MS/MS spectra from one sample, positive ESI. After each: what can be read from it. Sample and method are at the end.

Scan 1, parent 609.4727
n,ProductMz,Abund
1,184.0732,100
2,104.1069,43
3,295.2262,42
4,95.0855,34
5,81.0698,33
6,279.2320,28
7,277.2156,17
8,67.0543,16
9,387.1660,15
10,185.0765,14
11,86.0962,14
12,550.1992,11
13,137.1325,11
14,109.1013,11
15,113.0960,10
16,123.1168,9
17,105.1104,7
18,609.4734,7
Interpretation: Low-mass fragments fit 137.1325 C10H17+, 123.1168 C9H15+, 113.0960 C7H13O+, 109.1013 C8H13+, 104.1069 C5H14NO+, 95.0855 C7H11+, 86.0962 C5H12N+, 81.0698 C6H9+, 67.0543 C5H7+. Commonly read as 104.1069 (choline), though other structures fit. No formula scored well. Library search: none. Eluted at 814 s.

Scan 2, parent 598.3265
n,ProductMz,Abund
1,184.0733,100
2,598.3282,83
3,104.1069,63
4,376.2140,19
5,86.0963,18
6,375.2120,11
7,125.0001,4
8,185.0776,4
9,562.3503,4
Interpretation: Low-mass fragments fit 104.1069 C5H14NO+, 86.0963 C5H12N+. Commonly read as 104.1069 (choline), though other structures fit. No formula scored well. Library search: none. Eluted at 815 s.

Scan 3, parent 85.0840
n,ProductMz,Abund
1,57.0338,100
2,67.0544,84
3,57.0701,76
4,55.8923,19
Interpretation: The ion is C5H10N+. The selected precursor is its M+1 isotope peak. Estimated probability 0.97. Eluted at 815 s.

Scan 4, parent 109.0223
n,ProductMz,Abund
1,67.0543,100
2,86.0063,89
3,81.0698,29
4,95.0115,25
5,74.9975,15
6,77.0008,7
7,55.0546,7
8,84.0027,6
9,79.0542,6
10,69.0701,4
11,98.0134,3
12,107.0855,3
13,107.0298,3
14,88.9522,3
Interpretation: No formula scored well. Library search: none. Eluted at 815 s.

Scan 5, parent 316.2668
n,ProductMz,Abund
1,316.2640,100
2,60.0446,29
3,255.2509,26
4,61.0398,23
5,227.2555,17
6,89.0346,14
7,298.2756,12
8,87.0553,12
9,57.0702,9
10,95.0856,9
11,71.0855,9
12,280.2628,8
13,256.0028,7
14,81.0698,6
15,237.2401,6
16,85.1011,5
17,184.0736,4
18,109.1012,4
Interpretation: Ion formula probably C17H35N2O3+. The selected precursor is its M+1 isotope peak. Estimated probability 0.66. Eluted at 815 s.

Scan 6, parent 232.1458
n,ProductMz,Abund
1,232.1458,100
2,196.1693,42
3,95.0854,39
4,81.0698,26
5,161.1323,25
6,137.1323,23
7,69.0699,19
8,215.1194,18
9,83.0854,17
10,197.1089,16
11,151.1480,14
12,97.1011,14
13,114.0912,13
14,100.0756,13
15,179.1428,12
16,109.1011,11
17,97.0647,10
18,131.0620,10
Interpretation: Losses from the precursor: NH3 to 215.1194, H2O + NH3 to 197.1089, HCl to 196.1693. Low-mass fragments fit 161.1323 C12H17+, 151.1480 C11H19+, 137.1323 C10H17+, 114.0912 C6H12NO+, 109.1011 C8H13+, 100.0756 C5H10NO+, 97.1011 C7H13+, 97.0647 C6H9O+, 95.0854 C7H11+, 83.0854 C6H11+, 81.0698 C6H9+, 69.0699 C5H9+. No formula scored well. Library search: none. Eluted at 816 s.

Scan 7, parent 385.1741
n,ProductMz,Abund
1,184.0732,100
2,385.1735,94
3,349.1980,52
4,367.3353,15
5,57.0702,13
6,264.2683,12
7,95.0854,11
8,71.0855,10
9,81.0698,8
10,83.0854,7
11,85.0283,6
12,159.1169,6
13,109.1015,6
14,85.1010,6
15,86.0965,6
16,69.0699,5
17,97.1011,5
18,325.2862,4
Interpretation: Losses from the precursor: HCl to 349.1980. Low-mass fragments fit 159.1169 C12H15+, 109.1015 C8H13+, 95.0854 C7H11+, 86.0965 C5H12N+, 85.1010 C6H13+, 85.0283 C4H5O2+, 83.0854 C6H11+, 81.0698 C6H9+, 71.0855 C5H11+, 69.0699 C5H9+, 57.0702 C4H9+. No formula scored well. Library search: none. Eluted at 818 s.

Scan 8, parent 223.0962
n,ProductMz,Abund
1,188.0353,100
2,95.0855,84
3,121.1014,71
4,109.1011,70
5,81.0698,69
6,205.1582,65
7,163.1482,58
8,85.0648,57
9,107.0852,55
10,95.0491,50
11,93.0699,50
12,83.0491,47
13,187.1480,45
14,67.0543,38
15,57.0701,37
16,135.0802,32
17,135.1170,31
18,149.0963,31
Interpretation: C12H15O4+; most likely C12H14O4 as [M+H]+. No structure assigned. Estimated probability 0.73. Eluted at 819 s.
Assigned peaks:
  149.0963 = C10H13O+
  135.1170 = C10H15+
  135.0802 = C9H11O+
  121.1014 = C9H13+
  109.1011 = C8H13+
  107.0852 = C8H11+
  95.0855 = C7H11+
  95.0491 = C6H7O+
  93.0699 = C7H9+
  85.0648 = C5H9O+
  83.0491 = C5H7O+
  81.0698 = C6H9+
  67.0543 = C5H7+
  57.0701 = C4H9+

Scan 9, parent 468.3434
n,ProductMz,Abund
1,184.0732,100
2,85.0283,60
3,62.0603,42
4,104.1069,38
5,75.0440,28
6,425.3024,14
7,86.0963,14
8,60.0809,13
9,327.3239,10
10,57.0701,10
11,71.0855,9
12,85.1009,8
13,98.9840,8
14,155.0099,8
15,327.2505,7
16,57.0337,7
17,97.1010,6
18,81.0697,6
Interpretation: The ion is C23H51NO6P+. Likely class: Glycerophospholipids. A better scan would help confirm this. Estimated probability 0.91. Eluted at 819 s.
Assigned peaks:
  425.3024 = C21H46O6P+
  184.0732 = C5H15NO4P+
  155.0099 = C3H8O5P+
  104.1069 = C5H14NO+
  98.9840 = H4O4P+
  97.1010 = C7H13+
  86.0963 = C5H12N+
  85.1009 = C6H13+
  85.0283 = C4H5O2+
  81.0697 = C6H9+
  75.0440 = C3H7O2+
  71.0855 = C5H11+
  62.0603 = C2H8NO+
  60.0809 = C3H10N+
  57.0701 = C4H9+
  57.0337 = C3H5O+

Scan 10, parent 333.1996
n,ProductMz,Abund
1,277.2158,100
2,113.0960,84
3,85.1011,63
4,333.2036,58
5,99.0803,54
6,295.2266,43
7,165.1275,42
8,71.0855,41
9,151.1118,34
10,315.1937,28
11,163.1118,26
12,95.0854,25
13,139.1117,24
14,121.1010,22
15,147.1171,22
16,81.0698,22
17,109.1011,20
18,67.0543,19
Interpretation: Low-mass fragments fit 165.1275 C11H17O+, 163.1118 C11H15O+, 151.1118 C10H15O+, 147.1171 C11H15+, 139.1117 C9H15O+, 121.1010 C9H13+, 113.0960 C7H13O+, 109.1011 C8H13+, 99.0803 C6H11O+, 95.0854 C7H11+, 85.1011 C6H13+, 81.0698 C6H9+, 71.0855 C5H11+, 67.0543 C5H7+. No formula scored well. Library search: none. Eluted at 819 s.

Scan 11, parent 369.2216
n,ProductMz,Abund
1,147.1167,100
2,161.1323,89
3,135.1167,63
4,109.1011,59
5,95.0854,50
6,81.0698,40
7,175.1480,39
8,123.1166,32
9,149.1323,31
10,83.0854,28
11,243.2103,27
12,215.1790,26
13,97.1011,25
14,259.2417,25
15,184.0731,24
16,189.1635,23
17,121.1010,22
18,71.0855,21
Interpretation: Low-mass fragments fit 161.1323 C12H17+, 149.1323 C11H17+, 147.1167 C11H15+, 135.1167 C10H15+, 123.1166 C9H15+, 121.1010 C9H13+, 109.1011 C8H13+, 97.1011 C7H13+, 95.0854 C7H11+, 83.0854 C6H11+, 81.0698 C6H9+, 71.0855 C5H11+. Tentative formulas, best first: C27H29O+ (score 0.15, explains 92%). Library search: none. Eluted at 819 s.

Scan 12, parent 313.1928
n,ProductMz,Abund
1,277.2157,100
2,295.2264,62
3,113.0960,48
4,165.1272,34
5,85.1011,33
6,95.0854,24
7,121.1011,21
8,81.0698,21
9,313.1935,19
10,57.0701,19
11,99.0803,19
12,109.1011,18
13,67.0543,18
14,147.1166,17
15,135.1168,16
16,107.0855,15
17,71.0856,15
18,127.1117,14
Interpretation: Losses from the precursor: HCl to 277.2157. Low-mass fragments fit 165.1272 C11H17O+, 147.1166 C11H15+, 135.1168 C10H15+, 127.1117 C8H15O+, 121.1011 C9H13+, 113.0960 C7H13O+, 109.1011 C8H13+, 107.0855 C8H11+, 99.0803 C6H11O+, 95.0854 C7H11+, 85.1011 C6H13+, 81.0698 C6H9+, 71.0856 C5H11+, 67.0543 C5H7+, 57.0701 C4H9+. No formula scored well. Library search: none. Eluted at 820 s.

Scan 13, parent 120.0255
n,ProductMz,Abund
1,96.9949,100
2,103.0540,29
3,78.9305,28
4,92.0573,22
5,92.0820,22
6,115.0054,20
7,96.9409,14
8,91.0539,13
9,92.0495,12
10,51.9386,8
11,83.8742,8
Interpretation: No formula scored well. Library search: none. Eluted at 820 s.

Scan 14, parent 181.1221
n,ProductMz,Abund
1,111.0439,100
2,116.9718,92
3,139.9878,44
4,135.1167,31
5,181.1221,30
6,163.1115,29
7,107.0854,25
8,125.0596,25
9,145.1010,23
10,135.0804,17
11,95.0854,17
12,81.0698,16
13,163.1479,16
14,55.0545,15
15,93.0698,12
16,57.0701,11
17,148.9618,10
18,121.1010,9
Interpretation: C11H17O2+; most likely C11H16O2 as [M+H]+. No structure assigned. Estimated probability 0.83. Eluted at 821 s.
Assigned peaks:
  181.1221 = C11H17O2+ precursor
  163.1115 = C11H15O+
  145.1010 = C11H13+
  135.1167 = C10H15+
  135.0804 = C9H11O+
  125.0596 = C7H9O2+
  121.1010 = C9H13+
  111.0439 = C6H7O2+
  107.0854 = C8H11+
  95.0854 = C7H11+
  93.0698 = C7H9+
  81.0698 = C6H9+
  57.0701 = C4H9+
  55.0545 = C4H7+

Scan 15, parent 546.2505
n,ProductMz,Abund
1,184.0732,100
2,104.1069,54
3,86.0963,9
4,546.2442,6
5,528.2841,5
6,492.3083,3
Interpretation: Low-mass fragments fit 104.1069 C5H14NO+, 86.0963 C5H12N+. Commonly read as 104.1069 (choline), though other structures fit. Tentative formulas, best first: C23H41NNaO12+ (score 0.40, explains 79%). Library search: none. Eluted at 821 s.

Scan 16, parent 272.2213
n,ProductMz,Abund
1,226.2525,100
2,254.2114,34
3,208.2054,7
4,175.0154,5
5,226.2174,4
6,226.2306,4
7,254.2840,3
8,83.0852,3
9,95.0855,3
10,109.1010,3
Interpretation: Ion formula probably C15H30NO3+. Some main peaks are unassigned, so the spectrum may be mixed. Eluted at 822 s.

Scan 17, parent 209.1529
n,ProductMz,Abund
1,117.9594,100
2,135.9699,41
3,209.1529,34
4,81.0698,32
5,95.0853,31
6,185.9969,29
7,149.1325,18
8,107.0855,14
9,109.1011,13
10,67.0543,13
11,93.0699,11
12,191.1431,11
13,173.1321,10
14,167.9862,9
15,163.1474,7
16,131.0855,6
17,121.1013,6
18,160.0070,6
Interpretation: The ion is C13H21O2+. Eluted at 822 s.

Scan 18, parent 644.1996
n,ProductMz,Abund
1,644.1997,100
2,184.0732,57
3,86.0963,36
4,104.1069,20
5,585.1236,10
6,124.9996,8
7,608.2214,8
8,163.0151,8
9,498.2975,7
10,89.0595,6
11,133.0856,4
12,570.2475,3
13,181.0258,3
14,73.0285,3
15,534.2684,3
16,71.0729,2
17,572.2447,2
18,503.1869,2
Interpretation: Low-mass fragments fit 133.0856 C6H13O3+, 104.1069 C5H14NO+, 89.0595 C4H9O2+, 86.0963 C5H12N+. Commonly read as 104.1069 (choline), though other structures fit. No formula scored well. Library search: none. Eluted at 823 s.

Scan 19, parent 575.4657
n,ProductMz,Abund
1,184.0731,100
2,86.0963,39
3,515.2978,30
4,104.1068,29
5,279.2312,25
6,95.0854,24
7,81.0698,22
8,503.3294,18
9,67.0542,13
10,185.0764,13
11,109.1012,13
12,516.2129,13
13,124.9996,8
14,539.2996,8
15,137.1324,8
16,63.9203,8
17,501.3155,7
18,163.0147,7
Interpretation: Low-mass fragments fit 137.1324 C10H17+, 109.1012 C8H13+, 104.1068 C5H14NO+, 95.0854 C7H11+, 86.0963 C5H12N+, 81.0698 C6H9+, 67.0542 C5H7+. Commonly read as 104.1068 (choline), though other structures fit. No formula scored well. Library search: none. Eluted at 823 s.

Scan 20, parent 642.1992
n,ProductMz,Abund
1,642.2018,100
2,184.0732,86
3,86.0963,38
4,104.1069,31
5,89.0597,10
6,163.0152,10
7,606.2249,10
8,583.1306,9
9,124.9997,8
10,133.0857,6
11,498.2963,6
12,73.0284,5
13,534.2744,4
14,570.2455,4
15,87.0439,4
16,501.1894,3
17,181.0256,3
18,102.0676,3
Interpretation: Losses from the precursor: HCl to 606.2249. Low-mass fragments fit 133.0857 C6H13O3+, 104.1069 C5H14NO+, 89.0597 C4H9O2+, 86.0963 C5H12N+, 73.0284 C3H5O2+. Commonly read as 104.1069 (choline), though other structures fit. No formula scored well. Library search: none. Eluted at 823 s.

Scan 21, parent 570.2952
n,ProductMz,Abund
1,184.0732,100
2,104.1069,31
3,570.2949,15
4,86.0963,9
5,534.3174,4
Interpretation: Low-mass fragments fit 104.1069 C5H14NO+, 86.0963 C5H12N+. Commonly read as 104.1069 (choline), though other structures fit. No formula scored well. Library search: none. Eluted at 824 s.

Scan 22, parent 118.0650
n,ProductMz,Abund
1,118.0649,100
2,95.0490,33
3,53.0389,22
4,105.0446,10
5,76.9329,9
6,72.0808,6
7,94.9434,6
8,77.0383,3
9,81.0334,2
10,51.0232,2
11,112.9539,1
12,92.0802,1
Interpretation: The ion is C8H8N+. Eluted at 825 s.

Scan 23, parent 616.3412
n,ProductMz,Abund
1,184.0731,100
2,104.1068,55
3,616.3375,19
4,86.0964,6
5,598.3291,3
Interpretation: Low-mass fragments fit 104.1068 C5H14NO+, 86.0964 C5H12N+. Commonly read as 104.1068 (choline), though other structures fit. No formula scored well. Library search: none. Eluted at 825 s.

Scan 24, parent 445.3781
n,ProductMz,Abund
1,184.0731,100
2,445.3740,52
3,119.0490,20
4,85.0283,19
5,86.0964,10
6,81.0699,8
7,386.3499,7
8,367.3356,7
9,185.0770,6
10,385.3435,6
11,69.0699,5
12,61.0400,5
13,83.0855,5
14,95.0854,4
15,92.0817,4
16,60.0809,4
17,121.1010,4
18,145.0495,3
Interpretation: Low-mass fragments fit 86.0964 C5H12N+, 85.0283 C4H5O2+, 81.0699 C6H9+. Commonly read as 85.0283 (the acylcarnitine marker), though other structures fit. No formula scored well. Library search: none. Eluted at 825 s.

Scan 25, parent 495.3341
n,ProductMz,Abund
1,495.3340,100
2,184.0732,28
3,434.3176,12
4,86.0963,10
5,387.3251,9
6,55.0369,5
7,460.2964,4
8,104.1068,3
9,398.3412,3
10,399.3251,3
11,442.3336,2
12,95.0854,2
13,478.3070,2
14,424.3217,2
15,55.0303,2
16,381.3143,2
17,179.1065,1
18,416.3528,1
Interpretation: Losses from the precursor: H2O + NH3 to 460.2964. Low-mass fragments fit 104.1068 C5H14NO+, 95.0854 C7H11+, 86.0963 C5H12N+. No formula scored well. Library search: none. Eluted at 825 s.

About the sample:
Sample origin: Homo sapiens
Material: serum (reference material SRM 971)
Method: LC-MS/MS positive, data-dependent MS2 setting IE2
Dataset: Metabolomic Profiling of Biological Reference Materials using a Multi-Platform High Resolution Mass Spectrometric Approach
Tags: Metabolomics, Biofluid
Repository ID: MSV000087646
